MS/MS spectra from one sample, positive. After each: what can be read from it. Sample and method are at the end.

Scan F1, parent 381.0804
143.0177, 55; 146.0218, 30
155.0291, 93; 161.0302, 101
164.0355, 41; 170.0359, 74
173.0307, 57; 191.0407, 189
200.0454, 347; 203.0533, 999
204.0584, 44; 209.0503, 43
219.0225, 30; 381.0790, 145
The ion is C15H18NaO10+. This scan alone may not settle the call. Confidence 0.91. Retention 0.3 min.

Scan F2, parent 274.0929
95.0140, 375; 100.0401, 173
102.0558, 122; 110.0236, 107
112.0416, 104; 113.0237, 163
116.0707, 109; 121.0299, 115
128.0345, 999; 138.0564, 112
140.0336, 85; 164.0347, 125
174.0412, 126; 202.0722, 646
Neutral losses: C6H10O4 to 128.0345. Ion formula probably C11H16NO7+. This scan alone may not settle the call. Confidence 0.81. Retention 0.5 min.
Ranked candidates for C11H17NO8 [M+H-H2O]+: N-Fructosyl pyroglutamate, O=C(O)C1CCC(=O)N1CC1(O)OC(CO)C(O)C1O 9%; O=C(O)C1CCC(=O)N1CC1(O)OCC(O)C(O)C1O 5%; O=C(CN1C(=O)CCC1C(=O)O)C(O)C(O)C(O)CO 3%; none of these 83%

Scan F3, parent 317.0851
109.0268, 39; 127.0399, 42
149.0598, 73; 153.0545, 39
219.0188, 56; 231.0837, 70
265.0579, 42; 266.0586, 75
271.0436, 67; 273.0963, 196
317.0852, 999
Neutral losses: CO2 to 273.0963, C2H6O to 271.0436, C3H2O3 to 231.0837. Ion formula probably C11H18NaO9+. Confidence 0.70. Retention 0.6 min.

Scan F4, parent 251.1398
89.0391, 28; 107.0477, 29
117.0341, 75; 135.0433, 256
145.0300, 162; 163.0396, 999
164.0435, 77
[M+H]+ of C13H18N2O3, probably Caffeoyl putrescin, NCCCCNC(=O)C=Cc1ccc(O)c(O)c1. Confidence 0.88. Retention 0.8 min.
Ranked candidates for C13H18N2O3 [M+H]+: Caffeoyl putrescin, NCCCCNC(=O)C=Cc1ccc(O)c(O)c1 88%; none of these 12%

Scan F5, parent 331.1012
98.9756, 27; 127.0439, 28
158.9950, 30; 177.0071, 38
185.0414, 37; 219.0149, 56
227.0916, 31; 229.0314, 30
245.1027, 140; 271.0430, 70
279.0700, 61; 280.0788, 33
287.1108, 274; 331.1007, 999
Neutral losses: CO2 to 287.1108. C12H20NaO9+; most likely C12H20O9 as [M+Na]+. No structure assigned. Confidence 0.88. Retention 1.1 min.
Ranked candidates for C12H20O9 [M+Na]+: CC(C)OC1OC(COC(=O)CC(=O)O)C(O)C(O)C1O (in silico) 13%; CCCOC1OC(COC(=O)CC(=O)O)C(O)C(O)C1O (in silico) 6%; none of these 81%

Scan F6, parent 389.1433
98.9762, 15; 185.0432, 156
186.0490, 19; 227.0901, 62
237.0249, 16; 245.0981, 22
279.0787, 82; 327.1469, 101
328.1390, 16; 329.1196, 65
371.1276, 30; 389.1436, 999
Neutral losses: C6H10O5 to 227.0901. The ion is C15H26NaO10+. This scan alone may not settle the call. Retention 1.2 min.

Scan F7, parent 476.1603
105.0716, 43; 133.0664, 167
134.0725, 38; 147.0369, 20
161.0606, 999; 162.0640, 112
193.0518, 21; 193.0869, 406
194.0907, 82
Ion formula probably C20H30NO10S+. Confidence 0.69. Retention 1.8 min.

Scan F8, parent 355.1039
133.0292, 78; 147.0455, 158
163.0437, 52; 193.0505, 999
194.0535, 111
Neutral losses: C6H10O5 to 193.0505. [M+H]+ of C16H18O9; a weak lead is Scopolin, COc1cc2ccc(=O)oc2cc1OC1OC(CO)C(O)C(O)C1O or something close to it. Confidence 0.65. Retention 2.3 min.
Ranked candidates for C16H18O9 [M+H]+: Scopolin, COc1cc2ccc(=O)oc2cc1OC1OC(CO)C(O)C(O)C1O 5%; daphnetin 7-O-methyl ether 8-glucoside, COc1ccc2ccc(=O)oc2c1OC1OC(CO)C(O)C(O)C1O 5%; Magnolioside, COc1cc2oc(=O)ccc2cc1OC1OC(CO)C(O)C(O)C1O 4%; none of these 86%

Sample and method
Source given for the study: food metagenome
Mass spectrometer: maXis
Setting: solid material, frozen
Material: Lime_raw
Food category: food_source_plant
Extract: ethanol-water (19:1)
Method: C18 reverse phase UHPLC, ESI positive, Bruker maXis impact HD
Data set: GFOP - Food - Beverage - Data set 1
Accession: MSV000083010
